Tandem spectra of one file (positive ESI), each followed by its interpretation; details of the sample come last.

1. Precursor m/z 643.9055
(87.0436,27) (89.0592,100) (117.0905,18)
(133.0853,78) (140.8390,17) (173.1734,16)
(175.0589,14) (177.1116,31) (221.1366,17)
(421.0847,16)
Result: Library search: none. No formula scored well. The spectrum may be mixed. RT 0.8 min. Energy setting: 35.

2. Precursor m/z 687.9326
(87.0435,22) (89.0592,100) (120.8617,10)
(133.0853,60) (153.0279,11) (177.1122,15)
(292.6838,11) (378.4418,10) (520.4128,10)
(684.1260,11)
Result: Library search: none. No formula scored well. The spectrum may be mixed. RT 0.8 min. Energy setting: 35.

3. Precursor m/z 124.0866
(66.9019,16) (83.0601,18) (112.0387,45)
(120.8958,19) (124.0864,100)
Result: Tentative composition C6H10N3+. A better scan would help confirm this. The spectrum may be mixed. RT 0.9 min. Energy setting: 35.

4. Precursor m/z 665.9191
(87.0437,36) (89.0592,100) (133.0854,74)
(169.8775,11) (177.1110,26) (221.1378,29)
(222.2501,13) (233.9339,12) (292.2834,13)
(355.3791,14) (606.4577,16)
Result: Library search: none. No formula scored well. The spectrum may be mixed. RT 0.9 min. Energy setting: 35.

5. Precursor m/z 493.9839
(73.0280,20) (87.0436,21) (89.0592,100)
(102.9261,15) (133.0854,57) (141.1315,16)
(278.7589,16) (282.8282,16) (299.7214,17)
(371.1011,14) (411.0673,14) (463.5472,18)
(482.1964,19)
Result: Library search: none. No formula scored well. The spectrum may be mixed. RT 0.8 min. Energy setting: 35.

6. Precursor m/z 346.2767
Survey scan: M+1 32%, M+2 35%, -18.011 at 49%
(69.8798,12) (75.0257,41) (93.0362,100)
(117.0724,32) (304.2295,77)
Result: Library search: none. Candidate ion formulas, none certain: C19H40NO2S+ (90% of fragment height). The first would be C19H39NO2S as [M+H]+. If C19H40NO2S+: fragment formulas: 304.2295 C16H34NO2S+, 117.0724 C6H13S+, 93.0362 C3H9OS+, 75.0257 C3H7S+. Neutral losses: C3H6 to 304.2295. RT 0.9 min. Energy setting: 35.

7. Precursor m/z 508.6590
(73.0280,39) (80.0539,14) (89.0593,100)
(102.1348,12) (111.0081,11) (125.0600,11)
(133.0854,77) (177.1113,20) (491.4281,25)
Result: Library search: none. No formula scored well. The spectrum may be mixed. RT 0.9 min. Energy setting: 35.

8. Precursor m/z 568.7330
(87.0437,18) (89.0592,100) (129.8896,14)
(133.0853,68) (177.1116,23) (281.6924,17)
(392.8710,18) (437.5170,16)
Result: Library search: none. No formula scored well. The spectrum may be mixed. RT 0.9 min. Energy setting: 35.

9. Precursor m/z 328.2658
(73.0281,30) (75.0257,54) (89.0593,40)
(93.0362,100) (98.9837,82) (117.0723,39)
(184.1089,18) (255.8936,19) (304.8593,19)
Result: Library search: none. No formula scored well. The spectrum may be mixed. RT 0.9 min. Energy setting: 35.

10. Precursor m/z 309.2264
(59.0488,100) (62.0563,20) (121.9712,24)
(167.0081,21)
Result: Tentatively PPG (5), CC(O)COC(C)COC(C)COC(C)COC(C)CO (C15H32O6, [M+H]+). Likely class: Organooxygen compounds. RT 0.9 min. Energy setting: 35.
Structure candidates for C15H32O6 [M+H]+, most likely first: PPG (5), CC(O)COC(C)COC(C)COC(C)COC(C)CO, p=67% | something else, p=33%
Peak formulas, by exact mass: 59.0488 C3H7O+

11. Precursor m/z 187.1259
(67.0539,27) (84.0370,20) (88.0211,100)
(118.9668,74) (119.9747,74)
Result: Composition C9H19N2S+; not identified further. A better scan would help confirm this. Some main peaks are unassigned, so the spectrum may be mixed. RT 0.8 min. Energy setting: 35.

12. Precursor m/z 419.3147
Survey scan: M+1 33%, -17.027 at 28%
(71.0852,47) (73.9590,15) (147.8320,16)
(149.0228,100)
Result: Ion C26H43O4+, likely [M+H]+ of C26H42O4; structure open. Likely class: Benzene and substituted derivatives. RT 0.8 min. Energy setting: 35.
Structure candidates for C26H42O4 [M+H]+, most likely first: Diisononyl phthalate, CC(C)CCCCCCOC(=O)c1ccccc1C(=O)OCCCCCCC(C)C, p=30% | Dinonyl phthalate, CCCCCCCCCOC(=O)c1ccccc1C(=O)OCCCCCCCCC, p=7% | bis(4,5-dimethylheptyl) benzene-1,2-dicarboxylate, CCC(C)C(C)CCCOC(=O)c1ccccc1C(=O)OCCCC(C)C(C)CC, p=5% | Octyl decyl phthalate, CCCCCCCCCCOC(=O)c1ccccc1C(=O)OCCCCCCCC, p=5% | something else, p=53%
Peak formulas, by exact mass: 149.0228 C8H5O3+ | 71.0852 C5H11+

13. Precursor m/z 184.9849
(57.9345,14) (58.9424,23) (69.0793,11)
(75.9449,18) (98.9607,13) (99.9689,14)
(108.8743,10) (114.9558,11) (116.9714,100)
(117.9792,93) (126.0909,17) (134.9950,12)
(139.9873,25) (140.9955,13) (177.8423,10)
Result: Reads as inorganic or metal-containing ion. RT 0.9 min. Energy setting: 35.

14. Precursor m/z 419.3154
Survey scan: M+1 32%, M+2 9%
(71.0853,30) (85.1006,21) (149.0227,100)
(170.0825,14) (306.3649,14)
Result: Ion C26H43O4+, likely [M+H]+ of C26H42O4; structure open. Likely class: Benzene and substituted derivatives. RT 0.9 min. Energy setting: 35.
Structure candidates for C26H42O4 [M+H]+, most likely first: Diisononyl phthalate, CC(C)CCCCCCOC(=O)c1ccccc1C(=O)OCCCCCCC(C)C, p=30% | Maxacalcitol, C=C1C(=CC=C2CCCC3(C)C2CCC3C(C)OCCC(C)(C)O)CC(O)CC1O, p=6% | Octyl decyl phthalate, CCCCCCCCCCOC(=O)c1ccccc1C(=O)OCCCCCCCC, p=5% | Dinonyl phthalate, CCCCCCCCCOC(=O)c1ccccc1C(=O)OCCCCCCCCC, p=3% | something else, p=56%
Peak formulas, by exact mass: 149.0227 C8H5O3+ | 85.1006 C6H13+ | 71.0853 C5H11+

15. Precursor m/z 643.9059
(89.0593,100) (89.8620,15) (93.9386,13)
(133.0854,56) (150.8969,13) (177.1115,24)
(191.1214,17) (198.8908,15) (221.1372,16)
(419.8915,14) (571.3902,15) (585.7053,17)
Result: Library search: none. No formula scored well. The spectrum may be mixed. RT 0.9 min. Energy setting: 35.

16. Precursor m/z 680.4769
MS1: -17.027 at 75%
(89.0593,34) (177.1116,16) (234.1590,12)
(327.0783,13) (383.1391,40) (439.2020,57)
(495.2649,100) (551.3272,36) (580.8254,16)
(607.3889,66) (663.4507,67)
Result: Tentatively Tris(2,4-di-tert-butylphenyl)phosphate, CC(C)(C)c1ccc(OP(=O)(Oc2ccc(C(C)(C)C)cc2C(C)(C)C)Oc2ccc(C(C)(C)C)cc2C(C)(C)C)c(C(C)(C)C)c1 (C42H63O4P, [M+NH4]+). Likely class: Organic phosphoric acids and derivatives. RT 0.9 min. Energy setting: 35.
Structure candidates for C42H63O4P [M+NH4]+, most likely first: Tris(2,4-di-tert-butylphenyl)phosphate, CC(C)(C)c1ccc(OP(=O)(Oc2ccc(C(C)(C)C)cc2C(C)(C)C)Oc2ccc(C(C)(C)C)cc2C(C)(C)C)c(C(C)(C)C)c1, p=60% | something else, p=40%
Peak formulas, by exact mass: 663.4507 C42H64O4P+ | 607.3889 C38H56O4P+ | 551.3272 C34H48O4P+ | 495.2649 C30H40O4P+ | 439.2020 C26H32O4P+ | 383.1391 C22H24O4P+

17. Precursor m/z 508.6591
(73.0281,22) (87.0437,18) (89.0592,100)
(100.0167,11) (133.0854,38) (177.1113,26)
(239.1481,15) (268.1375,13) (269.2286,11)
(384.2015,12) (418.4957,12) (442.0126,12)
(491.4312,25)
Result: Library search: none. No formula scored well. The spectrum may be mixed. RT 0.9 min. Energy setting: 35.

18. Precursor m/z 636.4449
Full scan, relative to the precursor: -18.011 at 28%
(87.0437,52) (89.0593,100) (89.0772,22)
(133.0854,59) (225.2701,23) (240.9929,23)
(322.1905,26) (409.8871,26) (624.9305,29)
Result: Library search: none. Candidate ion formulas, none certain: C36H62NO8+ (55% of fragment height). RT 0.9 min. Energy setting: 35.

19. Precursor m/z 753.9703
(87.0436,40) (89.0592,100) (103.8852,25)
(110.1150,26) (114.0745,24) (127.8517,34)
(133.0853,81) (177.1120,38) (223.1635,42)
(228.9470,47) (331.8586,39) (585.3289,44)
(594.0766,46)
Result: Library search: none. No formula scored well. The spectrum may be mixed. RT 0.9 min. Energy setting: 35.

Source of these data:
Sample origin: Homo sapiens
Mass spectrometer: Obitrap ID-X Tribrid
Sample metadata: time: 2-10 days (fresh, pre-placement); method: HILIC, positive ESI, metabolomics; decomposition stage: Fresh; material: tibial bone; clinical group: deceased body donor
Data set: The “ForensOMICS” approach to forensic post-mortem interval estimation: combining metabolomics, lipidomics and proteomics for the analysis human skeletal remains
